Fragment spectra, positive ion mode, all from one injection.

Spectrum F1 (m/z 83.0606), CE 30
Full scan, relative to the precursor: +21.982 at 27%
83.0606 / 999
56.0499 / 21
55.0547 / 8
Likely formula C4H6N2 ([M+H]+, ion C4H7N2+). (p = 0.93). tR 892 s.
Structure candidates for C4H6N2 [M+H]+, most likely first: Fomepizole, Cc1cn[nH]c1, p=0.35; 4-methylimidazole, Cc1cnc[nH]1, p=0.05; N-methylpyrazole, Cn1cccn1, p=0.04; 5-methyl-1H-pyrazole, Cc1ccn[nH]1, p=0.03; 1-Methylimidazole, Cn1ccnc1, p=0.03; none of these, p=0.50
Fragment ions: 56.0499: C3H6N+ (HCN lost); 83.0606: C4H7N2+ precursor

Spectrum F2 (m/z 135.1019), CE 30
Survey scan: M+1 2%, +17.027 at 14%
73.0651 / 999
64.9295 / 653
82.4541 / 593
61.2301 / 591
Ion formula C6H15O3+; adduct and structure open. A better scan would help confirm this. Some main peaks are unassigned, so the spectrum may be mixed. tR 893 s.

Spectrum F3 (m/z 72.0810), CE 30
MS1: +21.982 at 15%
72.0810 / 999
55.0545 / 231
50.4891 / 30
Ion formula C4H10N+; adduct and structure open. A better scan would help confirm this. (p = 0.98). tR 893 s.
Fragment ions: 55.0545: C4H7+ (NH3 lost); 72.0810: C4H10N+ precursor

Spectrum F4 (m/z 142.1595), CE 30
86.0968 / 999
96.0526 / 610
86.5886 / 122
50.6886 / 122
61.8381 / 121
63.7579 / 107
Ion formula C9H20N+; adduct and structure open. Some main peaks are unassigned, so the spectrum may be mixed. tR 895 s.

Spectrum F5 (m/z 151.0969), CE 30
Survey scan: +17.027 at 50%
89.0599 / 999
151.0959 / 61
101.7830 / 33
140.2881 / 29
Likely formula C6H14O4 ([M+H]+, ion C6H15O4+). Likely class: Organooxygen compounds. A better scan would help confirm this. (p = 0.76). tR 895 s.
Structure candidates for C6H14O4 [M+H]+, most likely first: Triethylene glycol, OCCOCCOCCO, p=0.37; none of these, p=0.63
Fragment ions: 89.0599: C4H9O2+ (C2H6O2 lost); 151.0959: C6H15O4+ precursor

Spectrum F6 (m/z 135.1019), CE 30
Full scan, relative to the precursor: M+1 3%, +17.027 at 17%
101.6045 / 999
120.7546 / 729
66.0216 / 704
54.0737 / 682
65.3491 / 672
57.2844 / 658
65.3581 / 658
Ion formula C6H15O3+; adduct and structure open. A better scan would help confirm this. Some main peaks are unassigned, so the spectrum may be mixed. tR 896 s.

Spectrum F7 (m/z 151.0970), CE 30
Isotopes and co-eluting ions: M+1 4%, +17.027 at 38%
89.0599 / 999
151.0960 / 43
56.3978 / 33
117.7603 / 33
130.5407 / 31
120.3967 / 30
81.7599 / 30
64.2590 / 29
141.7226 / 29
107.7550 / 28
[M+H]+ of C6H14O4, probably Triethylene glycol, OCCOCCOCCO. Likely class: Organooxygen compounds. A better scan would help confirm this. (p = 0.77). tR 898 s.
Structure candidates for C6H14O4 [M+H]+, most likely first: Triethylene glycol, OCCOCCOCCO, p=0.77; none of these, p=0.23
Fragment ions: 89.0599: C4H9O2+ (piece *CCOCCO); 151.0960: C6H15O4+ precursor

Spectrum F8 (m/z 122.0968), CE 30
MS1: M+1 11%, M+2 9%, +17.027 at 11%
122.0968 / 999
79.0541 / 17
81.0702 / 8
Ion formula C8H12N+; adduct and structure open. A better scan would help confirm this. (p = 0.98). tR 898 s.
Fragment ions: 79.0541: C6H7+ (C2H5N lost); 81.0702: C6H9+ (C2H3N lost); 122.0968: C8H12N+ precursor

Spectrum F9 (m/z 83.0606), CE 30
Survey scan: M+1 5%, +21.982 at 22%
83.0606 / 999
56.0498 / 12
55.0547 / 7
Likely formula C4H6N2 ([M+H]+, ion C4H7N2+). (p = 0.93). tR 899 s.
Structure candidates for C4H6N2 [M+H]+, most likely first: Fomepizole, Cc1cn[nH]c1, p=0.35; 4-methylimidazole, Cc1cnc[nH]1, p=0.05; N-methylpyrazole, Cn1cccn1, p=0.04; 5-methyl-1H-pyrazole, Cc1ccn[nH]1, p=0.03; 1-Methylimidazole, Cn1ccnc1, p=0.03; none of these, p=0.50
Fragment ions: 56.0498: C3H6N+ (HCN lost); 83.0606: C4H7N2+ precursor

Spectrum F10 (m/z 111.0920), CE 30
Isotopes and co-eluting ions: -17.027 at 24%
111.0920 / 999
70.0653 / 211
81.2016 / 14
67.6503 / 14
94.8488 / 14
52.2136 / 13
Ion formula C6H11N2+; adduct and structure open. A better scan would help confirm this. (p = 0.97). tR 899 s.
Fragment ions: 70.0653: C4H8N+ (C2H3N lost); 111.0920: C6H11N2+ precursor

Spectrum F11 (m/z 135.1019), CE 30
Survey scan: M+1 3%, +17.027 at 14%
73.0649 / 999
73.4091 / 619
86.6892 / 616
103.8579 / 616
Ion formula C6H15O3+; adduct and structure open. A better scan would help confirm this. Some main peaks are unassigned, so the spectrum may be mixed. tR 899 s.

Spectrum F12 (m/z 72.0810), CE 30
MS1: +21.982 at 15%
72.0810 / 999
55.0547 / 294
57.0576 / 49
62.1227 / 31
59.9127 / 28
Ion formula C4H10N+; adduct and structure open. May be an in-source fragment. (p = 1.00). tR 900 s.
Fragment ions: 55.0547: C4H7+ (NH3 lost); 72.0810: C4H10N+ precursor

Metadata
Acquired on: Thermo Q Exactive Plus Orbitrap
Study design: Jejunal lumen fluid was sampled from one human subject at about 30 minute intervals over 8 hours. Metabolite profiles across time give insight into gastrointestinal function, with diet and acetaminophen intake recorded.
Method: HILIC, positive mode
Run type: pooled QC
Run details: material: Jejunum
Title: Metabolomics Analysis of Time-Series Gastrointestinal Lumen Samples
